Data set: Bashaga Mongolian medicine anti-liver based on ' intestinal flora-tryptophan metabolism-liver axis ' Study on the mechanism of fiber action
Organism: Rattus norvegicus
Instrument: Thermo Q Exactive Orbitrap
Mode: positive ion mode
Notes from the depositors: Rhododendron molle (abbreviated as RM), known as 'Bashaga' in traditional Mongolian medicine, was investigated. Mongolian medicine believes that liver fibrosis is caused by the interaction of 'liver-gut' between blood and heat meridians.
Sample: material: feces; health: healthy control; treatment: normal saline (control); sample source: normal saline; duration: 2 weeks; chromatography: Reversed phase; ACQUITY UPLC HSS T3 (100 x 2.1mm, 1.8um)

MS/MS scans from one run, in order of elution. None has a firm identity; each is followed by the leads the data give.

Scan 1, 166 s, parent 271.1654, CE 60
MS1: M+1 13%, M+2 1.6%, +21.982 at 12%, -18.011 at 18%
strong (>30%): 55.055 [C4H7+] 271.165 [C13H23N2O4+ precursor]
medium (5-30%): 54.035 [C3H4N+] 56.050 [C3H6N+] 59.050 [C3H7O+] 68.050 [C4H6N+] 70.066 [C4H8N+] 80.050 [C5H6N+] 81.034 [C5H5O+] 82.066 [C5H8N+] 84.082 [C5H10N+] 91.055 [C7H7+] 94.066 [C6H8N+] 98.097 [C6H12N+] 101.060 [C5H9O2+] 108.081 [C7H10N+] 136.076 [C8H10NO+]
weak (<5%): 53.039 [C4H5+] 67.055 [C5H7+] 70.030 [C3H4NO+] 71.061 [C3H7N2+] 79.055 [C6H7+] 81.071 [C6H9+] 83.050 [C5H7O+] 93.058 96.045 [C5H6NO+] 100.076 [C5H10NO+] 108.045 [C6H6NO+] 126.092 [C7H12NO+] 144.102 [C7H14NO2+] 152.071 [C8H10NO2+] 154.086 [C8H12NO2+] 171.113 [C8H15N2O2+]
-> Best ion formula, uncertain: C13H23N2O4+.
Possible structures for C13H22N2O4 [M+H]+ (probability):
O=C(O)CCCCN=CCC=NCCCCC(=O)O (in silico), p=20%
none of these, p=80%

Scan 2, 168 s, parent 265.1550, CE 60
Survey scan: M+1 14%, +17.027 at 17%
strong (>30%): 55.055 [C4H7+] 265.155 [C14H21N2O3+ precursor]
medium (5-30%): 59.050 [C3H7O+] 70.066 [C4H8N+] 84.082 [C5H10N+] 91.055 [C7H7+] 101.060 [C5H9O2+] 120.081 [C8H10N+] 123.092 [C7H11N2+] 145.076 [C9H9N2+] 146.084 [C9H10N2+•] 147.092 [C9H11N2+] 165.102 [C9H13N2O+] 247.144 [C14H19N2O2+ loss of H2O]
weak (<5%): 56.050 [C3H6N+] 67.055 [C5H7+] 72.082 [C4H10N+] 79.055 [C6H7+] 80.050 [C5H6N+] 81.045 [C4H5N2+] 83.050 [C5H7O+] 86.097 [C5H12N+] 94.066 [C6H8N+] 95.050 [C6H7O+] 95.061 [C5H7N2+] 118.065 [C8H8N+] 119.060 [C7H7N2+] 121.076 [C7H9N2+] 122.060 [C7H8NO+] 130.065 [C9H8N+] 132.068 [C8H8N2+•] 132.081 [C9H10N+] 133.076 [C8H9N2+] 159.092 [C10H11N2+] 173.107 [C11H13N2+ loss of C3H8O3] 185.107
-> [M+H]+ of C14H20N2O3; probably Valylphenylalanine, CC(C)C(N)C(=O)NC(Cc1ccccc1)C(=O)O or a near isomer. Class: Carboxylic acids and derivatives. A better scan would help confirm this.
Possible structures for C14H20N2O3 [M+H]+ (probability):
Valylphenylalanine, CC(C)C(N)C(=O)NC(Cc1ccccc1)C(=O)O, p=71%
none of these, p=29%

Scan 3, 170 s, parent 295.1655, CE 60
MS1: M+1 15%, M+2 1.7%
strong (>30%): 55.055 [C4H7+] 195.113 [C10H15N2O2+] 295.165 [C15H23N2O4+ precursor]
medium (5-30%): 59.050 [C3H7O+] 83.050 [C5H7O+] 95.061 [C5H7N2+] 101.060 [C5H9O2+] 121.076 [C7H9N2+] 133.076 [C8H9N2+]
weak (<5%): 68.050 [C4H6N+] 80.050 [C5H6N+] 84.081 [C5H10N+] 86.097 [C5H12N+] 94.053 96.045 [C5H6NO+] 107.061 [C6H7N2+] 132.068 149.108 [C9H13N2+] 177.102 [C10H13N2O+]
-> Tentatively H-Tyr-Leu-OH, CC(C)CC(NC(=O)C(N)Cc1ccc(O)cc1)C(=O)O or a related isomer (C15H22N2O4, [M+H]+). The call may need more than this one scan.

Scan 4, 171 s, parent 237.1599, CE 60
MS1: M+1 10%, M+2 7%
strong (>30%): 55.055 [C4H7+] 137.108 [C8H13N2+] 237.160 [C13H21N2O2+ precursor]
medium (5-30%): 59.050 [C3H7O+] 72.082 [C4H10N+] 83.050 [C5H7O+] 84.081 [C5H10N+] 91.055 [C7H7+] 95.061 [C5H7N2+] 96.069 101.060 [C5H9O2+] 103.055 [C8H7+] 109.077 [C6H9N2+] 120.081 [C8H10N+] 122.084 [C7H10N2+•] 166.087 [C9H12NO2+ loss of C4H9N]
weak (<5%): 53.040 [C4H5+] 56.050 [C3H6N+] 67.055 [C5H7+] 70.066 [C4H8N+] 79.055 [C6H7+] 121.065 [C8H9O+]
-> Best ion formula, uncertain: C13H21N2O2+.

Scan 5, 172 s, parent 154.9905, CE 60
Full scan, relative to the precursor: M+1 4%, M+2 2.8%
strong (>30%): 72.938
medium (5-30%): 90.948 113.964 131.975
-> Likely inorganic or metal-containing ion.

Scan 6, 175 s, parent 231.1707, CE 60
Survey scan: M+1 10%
strong (>30%): 55.055 [C4H7+] 72.082 [C4H10N+]
medium (5-30%): 86.097 [C5H12N+]
weak (<5%): 57.058
-> Tentatively Valylleucine, CC(C)CC(NC(=O)C(N)C(C)C)C(=O)O or a related isomer (C11H22N2O3, [M+H]+). Class: Carboxylic acids and derivatives.
Possible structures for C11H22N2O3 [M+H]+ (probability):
Valylleucine, CC(C)CC(NC(=O)C(N)C(C)C)C(=O)O, p=60%
ValylIsoleucine, CCC(C)C(NC(=O)C(N)C(C)C)C(=O)O, p=4%
none of these, p=36%

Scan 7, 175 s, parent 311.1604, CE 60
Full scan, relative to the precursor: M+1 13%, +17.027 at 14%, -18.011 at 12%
strong (>30%): 55.055 [C4H7+] 100.022 111.056 [C5H7N2O+] 112.040 [C5H6NO2+] 311.160 [C15H23N2O5+ precursor]
medium (5-30%): 56.050 [C3H6N+] 58.996 59.050 [C3H7O+] 70.066 [C4H8N+] 82.066 [C5H8N+] 83.050 [C5H7O+] 83.061 [C4H7N2+] 84.081 [C5H10N+] 86.991 91.055 [C7H7+] 95.061 [C5H7N2+] 96.045 [C5H6NO+] 101.026 101.060 [C5H9O2+] 105.001 110.048 111.092 [C6H11N2+] 123.056 [C6H7N2O+] 125.071 [C6H9N2O+] 126.055 [C6H8NO2+] 146.027 149.071 [C8H9N2O+] 165.048 175.087 [C10H11N2O+] 193.098 [C10H13N2O2+] 211.054 211.108 [C10H15N2O3+]
weak (<5%): 93.046 [C5H5N2+] 94.066 [C6H8N+] 110.072 124.064
-> C15H23N2O5+; most likely C15H22N2O5 as [M+H]+. No structure assigned. A better scan would help confirm this.
Possible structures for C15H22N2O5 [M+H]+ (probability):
5-[[3-(4-carboxybutoxy)-2-pyridinyl]amino]pentanoic acid, O=C(O)CCCCNc1ncccc1OCCCCC(=O)O, p=27%
O=C(O)CCCCN(CCCCC(=O)O)c1ncccc1O (in silico), p=3%
none of these, p=70%

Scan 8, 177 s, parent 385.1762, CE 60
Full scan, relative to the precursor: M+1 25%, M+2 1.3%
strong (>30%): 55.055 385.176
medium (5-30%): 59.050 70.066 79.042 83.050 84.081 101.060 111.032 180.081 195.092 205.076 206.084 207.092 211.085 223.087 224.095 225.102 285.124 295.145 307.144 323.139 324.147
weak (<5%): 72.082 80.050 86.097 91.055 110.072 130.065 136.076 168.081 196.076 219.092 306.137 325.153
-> Low-mass fragments fit 110.072 C5H8N3+, 101.060 C5H9O2+, 91.055 C7H7+, 86.097 C5H12N+, 84.081 C5H10N+, 83.050 C5H7O+, 80.050 C5H6N+, 72.082 C4H10N+, 70.066 C4H8N+.

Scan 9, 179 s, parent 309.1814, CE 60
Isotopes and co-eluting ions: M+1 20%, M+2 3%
strong (>30%): 55.055 [C4H7+] 209.129 309.181 [C16H25N2O4+ precursor]
medium (5-30%): 58.996 59.050 [C3H7O+] 70.066 [C4H8N+] 82.066 [C5H8N+] 83.050 [C5H7O+] 84.081 [C5H10N+] 86.990 94.066 [C6H8N+] 100.022 101.060 [C5H9O2+] 108.069 109.077 [C6H9N2+] 110.060 [C6H8NO+] 121.077 [C7H9N2+] 135.092 [C8H11N2+] 146.028 147.092 [C9H11N2+]
weak (<5%): 105.001 125.048 146.084
-> Best ion formula, uncertain: C16H25N2O4+. The call may need more than this one scan.
Possible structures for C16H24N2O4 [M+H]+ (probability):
CC(=O)NC(C(=O)NC(CO)Cc1ccc(O)cc1)C(C)C (in silico), p=10%
none of these, p=90%

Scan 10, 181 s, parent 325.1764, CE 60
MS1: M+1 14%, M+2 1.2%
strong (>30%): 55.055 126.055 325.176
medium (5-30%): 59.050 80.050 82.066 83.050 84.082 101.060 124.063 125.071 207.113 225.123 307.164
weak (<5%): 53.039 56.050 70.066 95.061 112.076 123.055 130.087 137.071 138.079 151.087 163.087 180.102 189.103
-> Low-mass fragments fit 163.087 C9H11N2O+, 130.087 C6H12NO2+, 126.055 C6H8NO2+, 125.071 C6H9N2O+, 112.076 C6H10NO+, 101.060 C5H9O2+, 95.061 C5H7N2+, 84.082 C5H10N+, 83.050 C5H7O+, 82.066 C5H8N+, 80.050 C5H6N+, 53.039 C4H5+.

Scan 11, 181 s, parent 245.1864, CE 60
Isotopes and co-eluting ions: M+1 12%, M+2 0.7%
strong (>30%): 86.097 [C5H12N+]
medium (5-30%): 69.071 [C5H9+] 84.082 [C5H10N+]
-> Tentatively H-Leu-Ile-OH, CCC(C)C(NC(=O)C(N)CC(C)C)C(=O)O or a related isomer (C12H24N2O3, [M+H]+). Class: Carboxylic acids and derivatives.

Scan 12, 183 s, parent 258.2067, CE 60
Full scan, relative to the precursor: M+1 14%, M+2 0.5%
strong (>30%): 70.066 [C4H8N+] 240.196 258.207 [C14H28NO3+ precursor]
medium (5-30%): 55.055 [C4H7+] 58.066 [C3H8N+] 67.055 [C5H7+] 69.071 [C5H9+] 79.055 [C6H7+] 81.071 [C6H9+] 95.086 [C7H11+] 222.185 [C14H24NO+ loss of 2 H2O]
weak (<5%): 71.050 [C4H7O+] 83.086 [C6H11+] 84.081 [C5H10N+] 91.055 [C7H7+] 93.070 [C7H9+] 105.070 [C8H9+] 107.086 [C8H11+] 109.102 [C8H13+] 121.101 [C9H13+] 142.032
-> C14H28NO3+; most likely C14H27NO3 as [M+H]+. No structure assigned.
Possible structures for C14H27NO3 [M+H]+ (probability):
CC1NC(CCCCCCCC(=O)O)CCC1O, p=46%
none of these, p=54%

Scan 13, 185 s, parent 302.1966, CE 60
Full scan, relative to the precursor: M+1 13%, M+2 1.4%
strong (>30%): 55.055 [C4H7+] 84.081 [C5H10N+] 86.097 [C5H12N+] 100.076 [C5H10NO+] 112.076 [C6H10NO+] 302.197 [C15H28NO5+ precursor]
medium (5-30%): 55.935 56.050 [C3H6N+] 59.050 [C3H7O+] 67.055 [C5H7+] 69.071 [C5H9+] 70.066 [C4H8N+] 72.082 [C4H10N+] 79.055 [C6H7+] 81.071 [C6H9+] 82.066 [C5H8N+] 83.050 [C5H7O+] 91.055 [C7H7+] 93.070 [C7H9+] 95.050 [C6H7O+] 95.086 [C7H11+] 101.060 [C5H9O2+] 117.058 130.065 [C9H8N+] 132.081 [C9H10N+] 140.071 [C7H10NO2+] 143.118 146.060 [C9H8NO+] 159.092 184.133 [C10H18NO2+] 208.006 236.001 237.980 238.180 266.175
weak (<5%): 170.060
-> C15H28NO5+; most likely C15H27NO5 as [M+H]+. No structure assigned.

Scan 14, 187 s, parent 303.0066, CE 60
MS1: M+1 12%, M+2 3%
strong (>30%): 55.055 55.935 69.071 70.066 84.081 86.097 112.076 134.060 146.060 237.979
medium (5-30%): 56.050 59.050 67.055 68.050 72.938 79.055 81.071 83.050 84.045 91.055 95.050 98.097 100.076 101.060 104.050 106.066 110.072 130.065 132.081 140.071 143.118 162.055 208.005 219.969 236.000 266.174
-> Low-mass fragments fit 101.060 C5H9O2+, 100.076 C5H10NO+, 98.097 C6H12N+, 95.050 C6H7O+, 91.055 C7H7+, 86.097 C5H12N+, 84.081 C5H10N+, 84.045 C4H6NO+, 83.050 C5H7O+, 81.071 C6H9+, 79.055 C6H7+, 70.066 C4H8N+, 69.071 C5H9+, 67.055 C5H7+.

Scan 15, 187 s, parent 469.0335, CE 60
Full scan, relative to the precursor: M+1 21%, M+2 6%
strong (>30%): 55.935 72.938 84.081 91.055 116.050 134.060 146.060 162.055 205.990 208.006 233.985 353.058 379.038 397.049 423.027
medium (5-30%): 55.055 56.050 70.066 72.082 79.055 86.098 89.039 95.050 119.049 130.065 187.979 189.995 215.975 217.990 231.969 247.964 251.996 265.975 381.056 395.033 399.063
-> Low-mass fragments fit 119.049 C8H7O+, 116.050 C8H6N+, 95.050 C6H7O+, 91.055 C7H7+, 89.039 C7H5+, 84.081 C5H10N+, 79.055 C6H7+, 72.082 C4H10N+, 70.066 C4H8N+.

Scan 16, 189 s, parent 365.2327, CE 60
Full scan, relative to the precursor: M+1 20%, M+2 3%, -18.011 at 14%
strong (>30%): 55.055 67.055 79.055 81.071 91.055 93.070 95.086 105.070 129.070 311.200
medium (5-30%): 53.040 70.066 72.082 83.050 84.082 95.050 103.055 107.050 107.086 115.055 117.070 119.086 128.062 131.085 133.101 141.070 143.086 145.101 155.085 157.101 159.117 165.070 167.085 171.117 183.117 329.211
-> Low-mass fragments fit 171.117 C13H15+, 159.117 C12H15+, 133.101 C10H13+, 129.070 C10H9+, 119.086 C9H11+, 117.070 C9H9+, 115.055 C9H7+, 107.086 C8H11+, 107.050 C7H7O+, 105.070 C8H9+, 103.055 C8H7+, 95.086 C7H11+, 95.050 C6H7O+, 93.070 C7H9+, 91.055 C7H7+, 84.082 C5H10N+, 83.050 C5H7O+, 81.071 C6H9+, 79.055 C6H7+, 72.082 C4H10N+, 70.066 C4H8N+, 67.055 C5H7+.
